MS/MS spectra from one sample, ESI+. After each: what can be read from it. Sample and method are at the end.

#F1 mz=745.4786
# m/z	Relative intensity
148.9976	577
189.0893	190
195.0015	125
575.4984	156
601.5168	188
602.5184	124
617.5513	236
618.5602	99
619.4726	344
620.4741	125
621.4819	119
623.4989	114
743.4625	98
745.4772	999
Tentative composition C41H71NaO8P+. Confidence 0.52. It comes off at 11.1 min.
Possible structures for C41H71O8P [M+Na]+ (probability): CCC=CCC=CCC=CCCCCCCCC(=O)OC(COC(=O)CCCCCCCC=CCC=CCCCCC)COP(=O)(O)OCC, p=30%; CCC=CCC=CCC=CCCCCCCCCCC(=O)OC(COC(=O)CCCCCCCC=CCC=CCCC)COP(=O)(O)OCC, p=5%; something else, p=65%
Fragment ions: 745.4772 C41H71NaO8P+ (precursor); 623.4989 C39H68NaO4+ (C2H3O4P lost); 621.4819 C39H66NaO4+ (C2H5O4P lost); 189.0893 C10H14NaO2+

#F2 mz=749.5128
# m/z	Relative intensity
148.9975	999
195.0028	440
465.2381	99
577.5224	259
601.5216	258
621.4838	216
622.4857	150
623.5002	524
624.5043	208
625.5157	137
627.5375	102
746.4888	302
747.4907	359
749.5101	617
C41H75NaO8P+; most likely C41H75O8P as [M+Na]+. No structure assigned. Confidence 0.78. It comes off at 10.0 min.
Possible structures for C41H75O8P [M+Na]+ (probability): CCCCCC=CCC=CCCCCCCCC(=O)OC(COC(=O)CCCCCCCC=CCCCCCCCC)COP(=O)(O)OCC, p=30%; CCC=CCC=CCC=CCCCCCCCCCC(=O)OC(COC(=O)CCCCCCCCCCCCCCC)COP(=O)(O)OCC, p=17%; something else, p=53%
Fragment ions: 749.5101 C41H75NaO8P+ (precursor); 625.5157 C39H70NaO4+ (C2H5O4P lost); 601.5216 C39H69O4+ (C2H6NaO4P lost); 577.5224 C37H69O4+ (C4H6NaO4P lost); 465.2381 C23H39NaO6P+; 195.0028 C3H9NaO6P+

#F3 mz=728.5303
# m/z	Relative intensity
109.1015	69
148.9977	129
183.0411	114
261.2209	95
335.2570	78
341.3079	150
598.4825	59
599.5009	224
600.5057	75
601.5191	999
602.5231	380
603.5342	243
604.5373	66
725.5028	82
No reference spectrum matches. Formula: undetermined. By mass alone: 109.1015 C8H13+. It comes off at 10.4 min.

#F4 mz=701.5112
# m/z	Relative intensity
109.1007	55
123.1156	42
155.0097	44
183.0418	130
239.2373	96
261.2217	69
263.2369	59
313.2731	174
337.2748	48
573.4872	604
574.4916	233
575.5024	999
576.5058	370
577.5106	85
Tentatively 1-palmitoyl-2-linoleoyl-glycero-3-phosphoethanol, CCCCCC=CCC=CCCCCCCCC(=O)OC(COC(=O)CCCCCCCCCCCCCCC)COP(=O)(O)OCC or a related isomer (C39H73O8P, [M+H]+). Confidence 0.55. It comes off at 10.2 min.
Possible structures for C39H73O8P [M+H]+ (probability): 1-palmitoyl-2-linoleoyl-glycero-3-phosphoethanol, CCCCCC=CCC=CCCCCCCCC(=O)OC(COC(=O)CCCCCCCCCCCCCCC)COP(=O)(O)OCC, p=55%; CCCCCC=CCC=CCCCCCCCC(=O)OCC(COP(=O)(O)OCC)OC(=O)CCCCCCCCCCCCCCC, p=13%; CCCCCC=CCC=CCCCCCCCC(=O)OC(COC(=O)C(C)CCCCCCCCCCCCC)COP(=O)(O)OCC, p=3%; something else, p=29%
Fragment ions: 575.5024 C37H67O4+ (C2H7O4P lost); 573.4872 C37H65O4+ (C2H9O4P lost); 337.2748 C21H37O3+; 313.2731 C19H37O3+; 263.2369 C18H31O+; 261.2217 C18H29O+; 239.2373 C16H31O+; 183.0418 C5H12O5P+; 155.0097 C3H8O5P+; 109.1007 C8H13+

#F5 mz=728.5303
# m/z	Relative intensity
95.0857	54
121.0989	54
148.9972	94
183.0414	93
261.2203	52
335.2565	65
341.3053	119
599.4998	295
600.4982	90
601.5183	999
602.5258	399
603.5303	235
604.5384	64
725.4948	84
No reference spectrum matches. Ranked ion formulas (unconfirmed): C38H75NNaO10+, score 0.09. By mass alone: 95.0857 C7H11+. It comes off at 9.9 min.

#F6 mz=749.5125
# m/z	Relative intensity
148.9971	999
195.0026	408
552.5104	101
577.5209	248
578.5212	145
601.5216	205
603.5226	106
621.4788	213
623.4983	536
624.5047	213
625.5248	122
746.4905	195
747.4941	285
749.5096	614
C41H75NaO8P+; most likely C41H75O8P as [M+Na]+. No structure assigned. Confidence 0.79. It comes off at 9.8 min.
Possible structures for C41H75O8P [M+Na]+ (probability): CCCCCC=CCC=CCCCCCCCC(=O)OC(COC(=O)CCCCCCCC=CCCCCCCCC)COP(=O)(O)OCC, p=30%; CCC=CCC=CCC=CCCCCCCCCCC(=O)OC(COC(=O)CCCCCCCCCCCCCCC)COP(=O)(O)OCC, p=17%; something else, p=53%
Fragment ions: 749.5096 C41H75NaO8P+ (precursor); 601.5216 C39H69O4+ (C2H6NaO4P lost); 577.5209 C37H69O4+ (C4H6NaO4P lost); 195.0026 C3H9NaO6P+

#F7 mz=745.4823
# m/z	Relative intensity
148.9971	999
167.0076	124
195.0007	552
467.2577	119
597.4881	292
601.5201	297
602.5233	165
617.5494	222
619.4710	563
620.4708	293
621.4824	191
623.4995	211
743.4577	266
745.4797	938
Tentative composition C41H71NaO8P+. Confidence 0.52. It comes off at 10.5 min.
Possible structures for C41H71O8P [M+Na]+ (probability): CCC=CCC=CCC=CCCCCCCCC(=O)OC(COC(=O)CCCCCCCC=CCC=CCCCCC)COP(=O)(O)OCC, p=30%; CCC=CCC=CCC=CCCCCCCCCCC(=O)OC(COC(=O)CCCCCCCC=CCC=CCCC)COP(=O)(O)OCC, p=5%; something else, p=65%
Fragment ions: 745.4797 C41H71NaO8P+ (precursor); 623.4995 C39H68NaO4+ (C2H3O4P lost); 621.4824 C39H66NaO4+ (C2H5O4P lost); 467.2577 C25H40O6P+; 167.0076 C2H9NaO5P+

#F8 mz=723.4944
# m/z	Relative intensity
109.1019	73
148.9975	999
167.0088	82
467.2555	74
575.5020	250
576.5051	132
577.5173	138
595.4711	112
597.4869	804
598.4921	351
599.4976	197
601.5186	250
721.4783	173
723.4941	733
Tentatively CCCCCC=CCC=CCCCCCCCC(=O)OCC(COP(=O)(O)OCC)OC(=O)CCCCCCCCCCCCCCC or a related isomer (C39H73O8P, [M+Na]+). Class: Glycerophospholipids. This ion alone may not settle the call. Confidence 0.52. It comes off at 11.0 min.
Fragment ions: 723.4941 C39H73NaO8P+ (precursor); 601.5186 C37H70NaO4+ (C2H3O4P lost); 467.2555 C23H41NaO6P+; 167.0088 C2H9NaO5P+; 109.1019 C8H13+

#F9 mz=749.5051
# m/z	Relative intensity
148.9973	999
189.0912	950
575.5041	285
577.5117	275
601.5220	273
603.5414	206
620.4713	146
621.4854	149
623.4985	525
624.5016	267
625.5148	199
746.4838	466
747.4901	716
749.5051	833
C41H75NaO8P+; most likely C41H75O8P as [M+Na]+. No structure assigned. Class: Glycerophospholipids. Confidence 0.90. It comes off at 11.2 min.
Possible structures for C41H75O8P [M+Na]+ (probability): CCCCCC=CCC=CCCCCCCCC(=O)OC(COC(=O)CCCCCCCC=CCCCCCCCC)COP(=O)(O)OCC, p=30%; CCC=CCC=CCC=CCCCCCCCCCC(=O)OC(COC(=O)CCCCCCCCCCCCCCC)COP(=O)(O)OCC, p=8%; CCCC=CCC=CCCCCCCCC(=O)OC(COC(=O)CCCCCCCCCC=CCCCCCCCC)COP(=O)(O)OCC, p=4%; something else, p=58%
Fragment ions: 749.5051 C41H75NaO8P+ (precursor); 625.5148 C39H70NaO4+ (C2H5O4P lost); 601.5220 C39H69O4+ (C2H6NaO4P lost); 189.0912 C12H13O2+

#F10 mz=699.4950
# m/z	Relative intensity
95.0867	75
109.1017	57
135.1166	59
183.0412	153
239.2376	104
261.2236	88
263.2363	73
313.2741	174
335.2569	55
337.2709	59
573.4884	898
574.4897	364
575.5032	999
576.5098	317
Tentatively CCC=CCC=CCC=CCCCCCCCC(=O)OC(COC(=O)CCCCCCCCCCCCCCC)COP(=O)(O)OCC or a related isomer (C39H71O8P, [M+H]+). Confidence 0.53. It comes off at 9.7 min.
Possible structures for C39H71O8P [M+H]+ (probability): CCC=CCC=CCC=CCCCCCCCC(=O)OC(COC(=O)CCCCCCCCCCCCCCC)COP(=O)(O)OCC, p=53%; something else, p=47%
Fragment ions: 576.5098 C37H68O4+•; 575.5032 C37H67O4+ (C2H5O4P lost); 573.4884 C37H65O4+ (C2H7O4P lost); 335.2569 C21H35O3+; 313.2741 C19H37O3+; 263.2363 C18H31O+; 239.2376 C16H31O+; 183.0412 C5H12O5P+; 135.1166 C10H15+; 109.1017 C8H13+

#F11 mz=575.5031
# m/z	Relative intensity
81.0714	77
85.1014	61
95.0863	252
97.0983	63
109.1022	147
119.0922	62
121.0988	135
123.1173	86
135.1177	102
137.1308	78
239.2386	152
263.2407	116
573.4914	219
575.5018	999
Tentative composition C37H67O4+. This spectrum alone may not be enough to confirm it. It comes off at 11.0 min.

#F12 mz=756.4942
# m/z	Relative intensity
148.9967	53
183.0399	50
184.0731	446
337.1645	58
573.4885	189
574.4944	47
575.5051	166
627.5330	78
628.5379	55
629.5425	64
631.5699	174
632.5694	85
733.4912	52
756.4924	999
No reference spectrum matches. Formula: undetermined. It comes off at 10.3 min.

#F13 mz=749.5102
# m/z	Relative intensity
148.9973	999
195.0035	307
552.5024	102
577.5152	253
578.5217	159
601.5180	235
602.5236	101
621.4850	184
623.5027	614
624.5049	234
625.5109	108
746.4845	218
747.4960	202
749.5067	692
C41H75NaO8P+; most likely C41H75O8P as [M+Na]+. No structure assigned. Confidence 0.79. It comes off at 9.9 min.
Possible structures for C41H75O8P [M+Na]+ (probability): CCCCCC=CCC=CCCCCCCCC(=O)OC(COC(=O)CCCCCCCC=CCCCCCCCC)COP(=O)(O)OCC, p=30%; CCC=CCC=CCC=CCCCCCCCCCC(=O)OC(COC(=O)CCCCCCCCCCCCCCC)COP(=O)(O)OCC, p=17%; something else, p=53%
Fragment ions: 749.5067 C41H75NaO8P+ (precursor); 577.5152 C35H70NaO4+ (C6H5O4P lost); 195.0035 C3H9NaO6P+

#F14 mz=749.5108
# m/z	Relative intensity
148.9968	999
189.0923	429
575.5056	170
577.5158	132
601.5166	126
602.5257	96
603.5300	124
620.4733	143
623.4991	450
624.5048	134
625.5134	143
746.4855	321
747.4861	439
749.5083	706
C41H75NaO8P+; most likely C41H75O8P as [M+Na]+. No structure assigned. Class: Glycerophospholipids. Confidence 0.93. It comes off at 11.1 min.
Possible structures for C41H75O8P [M+Na]+ (probability): CCCCCC=CCC=CCCCCCCCC(=O)OC(COC(=O)CCCCCCCC=CCCCCCCCC)COP(=O)(O)OCC, p=30%; CCC=CCC=CCC=CCCCCCCCCCC(=O)OC(COC(=O)CCCCCCCCCCCCCCC)COP(=O)(O)OCC, p=8%; CCCC=CCC=CCCCCCCCC(=O)OC(COC(=O)CCCCCCCCCC=CCCCCCCCC)COP(=O)(O)OCC, p=4%; something else, p=58%
Fragment ions: 749.5083 C41H75NaO8P+ (precursor); 625.5134 C39H70NaO4+ (C2H5O4P lost); 577.5158 C35H70NaO4+ (C6H5O4P lost); 575.5056 C37H67O4+ (C4H8NaO4P lost)

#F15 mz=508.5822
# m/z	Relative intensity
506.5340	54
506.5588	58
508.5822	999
The ion is C35H74N+. This scan alone may not settle the call. It comes off at 10.5 min.

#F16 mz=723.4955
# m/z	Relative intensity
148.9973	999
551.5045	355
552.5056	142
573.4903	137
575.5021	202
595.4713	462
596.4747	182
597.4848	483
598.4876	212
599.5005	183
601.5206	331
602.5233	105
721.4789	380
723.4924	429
C41H72O8P+; most likely C41H71O8P as [M+H]+. No structure assigned. This scan alone may not settle the call. Confidence 0.91. It comes off at 10.0 min.
Possible structures for C41H71O8P [M+H]+ (probability): CCC=CCC=CCC=CCCCCCCCC(=O)OC(COC(=O)CCCCCCCC=CCC=CCCCCC)COP(=O)(O)OCC, p=42%; something else, p=58%
Fragment ions: 723.4924 C41H72O8P+ (precursor); 601.5206 C39H69O4+ (C2H3O4P lost); 599.5005 C39H67O4+ (C2H5O4P lost); 575.5021 C37H67O4+ (C4H5O4P lost); 573.4903 C37H65O4+ (C4H7O4P lost); 551.5045 C35H67O4+ (C6H5O4P lost)

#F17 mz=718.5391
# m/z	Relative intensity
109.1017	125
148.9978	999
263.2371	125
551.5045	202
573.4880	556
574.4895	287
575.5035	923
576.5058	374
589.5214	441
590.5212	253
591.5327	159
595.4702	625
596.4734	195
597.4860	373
The ion is C39H77NO8P+. This ion alone may not settle the call. Confidence 0.90. It comes off at 10.3 min.
Fragment ions: 597.4860 C32H70O7P+ (C7H7NO lost); 595.4702 C32H68O7P+ (C7H9NO lost); 591.5327 C38H71O4+ (CH6NO4P lost); 589.5214 C38H69O4+ (CH8NO4P lost); 575.5035 C37H67O4+ (C2H10NO4P lost); 573.4880 C37H65O4+ (C2H12NO4P lost); 551.5045 C35H67O4+ (C4H10NO4P lost); 263.2371 C18H31O+; 109.1017 C8H13+

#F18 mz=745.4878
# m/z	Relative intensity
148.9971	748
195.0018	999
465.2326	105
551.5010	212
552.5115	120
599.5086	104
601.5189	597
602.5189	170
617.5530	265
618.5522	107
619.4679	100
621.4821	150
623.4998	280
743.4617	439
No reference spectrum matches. Formula: undetermined. It comes off at 10.2 min.

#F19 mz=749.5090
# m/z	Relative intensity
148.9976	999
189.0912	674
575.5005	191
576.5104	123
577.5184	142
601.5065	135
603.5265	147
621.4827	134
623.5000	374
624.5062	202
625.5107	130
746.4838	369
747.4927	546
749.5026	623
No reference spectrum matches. Ranked ion formulas (unconfirmed): C38H74N2O10P+, score 0.12; C41H75NaO8P+, score 0.09. It comes off at 11.2 min.

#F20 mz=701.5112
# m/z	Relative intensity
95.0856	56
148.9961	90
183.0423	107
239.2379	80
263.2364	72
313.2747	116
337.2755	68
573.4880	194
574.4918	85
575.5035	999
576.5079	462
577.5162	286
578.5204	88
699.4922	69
Tentatively 1-palmitoyl-2-linoleoyl-glycero-3-phosphoethanol, CCCCCC=CCC=CCCCCCCCC(=O)OC(COC(=O)CCCCCCCCCCCCCCC)COP(=O)(O)OCC or a related isomer (C39H73O8P, [M+H]+). Confidence 0.55. It comes off at 11.0 min.
Possible structures for C39H73O8P [M+H]+ (probability): 1-palmitoyl-2-linoleoyl-glycero-3-phosphoethanol, CCCCCC=CCC=CCCCCCCCC(=O)OC(COC(=O)CCCCCCCCCCCCCCC)COP(=O)(O)OCC, p=55%; CCCCCC=CCC=CCCCCCCCC(=O)OCC(COP(=O)(O)OCC)OC(=O)CCCCCCCCCCCCCCC, p=13%; CCCCCC=CCC=CCCCCCCCC(=O)OC(COC(=O)C(C)CCCCCCCCCCCCC)COP(=O)(O)OCC, p=3%; something else, p=29%
Fragment ions: 577.5162 C37H69O4+ (C2H5O4P lost); 575.5035 C37H67O4+ (C2H7O4P lost); 573.4880 C37H65O4+ (C2H9O4P lost); 337.2755 C21H37O3+; 313.2747 C19H37O3+; 263.2364 C18H31O+; 239.2379 C16H31O+; 183.0423 C5H12O5P+; 95.0856 C7H11+

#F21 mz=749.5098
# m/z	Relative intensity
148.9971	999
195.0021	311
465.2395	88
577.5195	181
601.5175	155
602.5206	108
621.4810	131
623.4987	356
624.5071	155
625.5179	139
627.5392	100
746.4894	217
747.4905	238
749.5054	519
C41H75NaO8P+; most likely C41H75O8P as [M+Na]+. No structure assigned. Confidence 0.79. It comes off at 10.4 min.
Possible structures for C41H75O8P [M+Na]+ (probability): CCCCCC=CCC=CCCCCCCCC(=O)OC(COC(=O)CCCCCCCC=CCCCCCCCC)COP(=O)(O)OCC, p=30%; CCC=CCC=CCC=CCCCCCCCCCC(=O)OC(COC(=O)CCCCCCCCCCCCCCC)COP(=O)(O)OCC, p=17%; something else, p=53%
Fragment ions: 749.5054 C41H75NaO8P+ (precursor); 625.5179 C39H70NaO4+ (C2H5O4P lost); 465.2395 C23H39NaO6P+; 195.0021 C3H9NaO6P+

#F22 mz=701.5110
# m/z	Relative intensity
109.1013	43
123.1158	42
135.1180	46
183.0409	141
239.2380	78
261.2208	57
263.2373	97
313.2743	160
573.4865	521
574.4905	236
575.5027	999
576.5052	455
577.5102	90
Tentatively 1-palmitoyl-2-linoleoyl-glycero-3-phosphoethanol, CCCCCC=CCC=CCCCCCCCC(=O)OC(COC(=O)CCCCCCCCCCCCCCC)COP(=O)(O)OCC or a related isomer (C39H73O8P, [M+H]+). Class: Glycerophospholipids. Confidence 0.55. It comes off at 10.7 min.
Possible structures for C39H73O8P [M+H]+ (probability): 1-palmitoyl-2-linoleoyl-glycero-3-phosphoethanol, CCCCCC=CCC=CCCCCCCCC(=O)OC(COC(=O)CCCCCCCCCCCCCCC)COP(=O)(O)OCC, p=55%; CCCCCC=CCC=CCCCCCCCC(=O)OCC(COP(=O)(O)OCC)OC(=O)CCCCCCCCCCCCCCC, p=13%; CCCCCC=CCC=CCCCCCCCC(=O)OC(COC(=O)C(C)CCCCCCCCCCCCC)COP(=O)(O)OCC, p=3%; something else, p=29%
Fragment ions: 575.5027 C37H67O4+ (C2H7O4P lost); 573.4865 C37H65O4+ (C2H9O4P lost); 313.2743 C19H37O3+; 263.2373 C18H31O+; 261.2208 C18H29O+; 239.2380 C16H31O+; 183.0409 C5H12O5P+; 109.1013 C8H13+

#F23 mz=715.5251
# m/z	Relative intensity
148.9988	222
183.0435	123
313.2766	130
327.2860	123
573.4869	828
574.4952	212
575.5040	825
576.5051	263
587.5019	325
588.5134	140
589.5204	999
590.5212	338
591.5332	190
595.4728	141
C40H76O8P+; most likely C40H75O8P as [M+H]+. No structure assigned. Class: Glycerophospholipids. Confidence 0.90. It comes off at 10.4 min.
Possible structures for C40H75O8P [M+H]+ (probability): CCCCCC=CCC=CCCCCCCCC(=O)OC(COC(=O)CCCCCCCCCCCCCCCC)COP(=O)(O)OCC, p=30%; CCCCCCC=CCC=CCCCCCCCC(=O)OC(COC(=O)CCCCCCCCCCCCCCC)COP(=O)(O)OCC, p=6%; something else, p=64%
Fragment ions: 591.5332 C38H71O4+ (C2H5O4P lost); 589.5204 C38H69O4+ (C2H7O4P lost); 588.5134 C38H68O4+•; 587.5019 C38H67O4+ (C2H9O4P lost); 575.5040 C37H67O4+ (C3H9O4P lost); 574.4952 C37H66O4+•; 573.4869 C37H65O4+ (C3H11O4P lost); 183.0435 C12H7O2+

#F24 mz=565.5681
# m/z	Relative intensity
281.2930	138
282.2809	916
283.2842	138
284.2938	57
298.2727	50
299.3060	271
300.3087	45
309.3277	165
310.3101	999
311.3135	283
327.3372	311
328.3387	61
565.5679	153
Tentatively N-[2-(hexadecanoylamino)ethyl]octadecanamide, CCCCCCCCCCCCCCCCCC(=O)NCCNC(=O)CCCCCCCCCCCCCCC or a related isomer (C36H72N2O2, [M+H]+). Confidence 0.52. It comes off at 10.2 min.
Possible structures for C36H72N2O2 [M+H]+ (probability): N-[2-(hexadecanoylamino)ethyl]octadecanamide, CCCCCCCCCCCCCCCCCC(=O)NCCNC(=O)CCCCCCCCCCCCCCC, p=43%; something else, p=57%
Fragment ions: 565.5679 C36H73N2O2+ (precursor); 327.3372 C20H43N2O+; 310.3101 C20H40NO+; 309.3277 C20H41N2+; 299.3060 C18H39N2O+; 298.2727 C18H36NO2+; 284.2938 C18H38NO+; 282.2809 C18H36NO+

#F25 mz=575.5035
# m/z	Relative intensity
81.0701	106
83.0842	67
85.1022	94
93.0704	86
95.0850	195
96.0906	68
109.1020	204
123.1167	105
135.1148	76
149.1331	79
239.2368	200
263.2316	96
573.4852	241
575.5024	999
Tentative composition C37H67O4+. Confidence 0.56. It comes off at 10.9 min.
Fragment ions: 575.5024 C37H67O4+ (precursor); 239.2368 C16H31O+; 149.1331 C11H17+; 123.1167 C9H15+; 109.1020 C8H13+; 95.0850 C7H11+; 93.0704 C7H9+; 81.0701 C6H9+

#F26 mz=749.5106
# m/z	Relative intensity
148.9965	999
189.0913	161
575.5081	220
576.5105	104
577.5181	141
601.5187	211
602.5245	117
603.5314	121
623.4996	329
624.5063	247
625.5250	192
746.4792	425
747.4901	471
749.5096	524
C41H75NaO8P+; most likely C41H75O8P as [M+Na]+. No structure assigned. Class: Glycerophospholipids. This scan alone may not settle the call. Confidence 0.90. It comes off at 11.3 min.
Possible structures for C41H75O8P [M+Na]+ (probability): CCC=CCC=CCC=CCCCCCCCC(=O)OC(COC(=O)CCCCCCCCCCCCCCCCC)COP(=O)(O)OCC, p=30%; CCCCCC=CCC=CCC=CCCCCCCC(=O)OC(COC(=O)CCCCCCCCCCCCCCC)COP(=O)(O)OCC, p=8%; something else, p=62%
Fragment ions: 749.5096 C41H75NaO8P+ (precursor); 189.0913 C12H13O2+

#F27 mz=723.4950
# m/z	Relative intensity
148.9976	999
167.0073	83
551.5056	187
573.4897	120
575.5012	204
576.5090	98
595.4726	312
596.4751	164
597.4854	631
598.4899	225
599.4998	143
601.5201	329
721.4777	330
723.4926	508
Tentatively 1-palmitoyl-2-linoleoyl-glycero-3-phosphoethanol, CCCCCC=CCC=CCCCCCCCC(=O)OC(COC(=O)CCCCCCCCCCCCCCC)COP(=O)(O)OCC or a related isomer (C39H73O8P, [M+Na]+). Confidence 0.58. It comes off at 10.5 min.
Fragment ions: 723.4926 C39H73NaO8P+ (precursor); 601.5201 C37H70NaO4+ (C2H3O4P lost); 599.4998 C37H68NaO4+ (C2H5O4P lost); 573.4897 C37H65O4+ (C2H8NaO4P lost); 551.5056 C35H67O4+ (C4H6NaO4P lost); 167.0073 C2H9NaO5P+

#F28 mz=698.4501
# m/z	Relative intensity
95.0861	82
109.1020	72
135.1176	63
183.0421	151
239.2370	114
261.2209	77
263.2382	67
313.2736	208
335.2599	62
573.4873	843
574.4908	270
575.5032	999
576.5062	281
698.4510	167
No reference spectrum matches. Formula: undetermined. By mass alone: 135.1176 C10H15+, 109.1020 C8H13+, 95.0861 C7H11+. It comes off at 10.0 min.

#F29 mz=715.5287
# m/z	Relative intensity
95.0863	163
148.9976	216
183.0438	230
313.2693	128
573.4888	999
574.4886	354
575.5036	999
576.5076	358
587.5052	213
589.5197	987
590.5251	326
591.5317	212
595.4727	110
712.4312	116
C40H76O8P+; most likely C40H75O8P as [M+H]+. No structure assigned. Confidence 0.89. It comes off at 10.3 min.
Possible structures for C40H75O8P [M+H]+ (probability): CCCCCC=CCC=CCCCCCCCC(=O)OC(COC(=O)CCCCCCCCCCCCCCCC)COP(=O)(O)OCC, p=30%; CCCCCCC=CCC=CCCCCCCCC(=O)OC(COC(=O)CCCCCCCCCCCCCCC)COP(=O)(O)OCC, p=6%; something else, p=64%
Fragment ions: 591.5317 C38H71O4+ (C2H5O4P lost); 589.5197 C38H69O4+ (C2H7O4P lost); 587.5052 C38H67O4+ (C2H9O4P lost); 575.5036 C37H67O4+ (C3H9O4P lost); 573.4888 C37H65O4+ (C3H11O4P lost); 183.0438 C12H7O2+; 95.0863 C7H11+

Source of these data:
Mass spectrometer: maXis
Study design: Untargeted metabolomics survey of many fruits, vegetables and herbs as part of the Global FoodOmics project. Each food item is extracted with ethanol and profiled by LC-MS/MS, with solvent blanks between samples.
Sample: method: solvent blank; run type: blank
Study: GFOP - Food - Plate2 fruit vegetable
MassIVE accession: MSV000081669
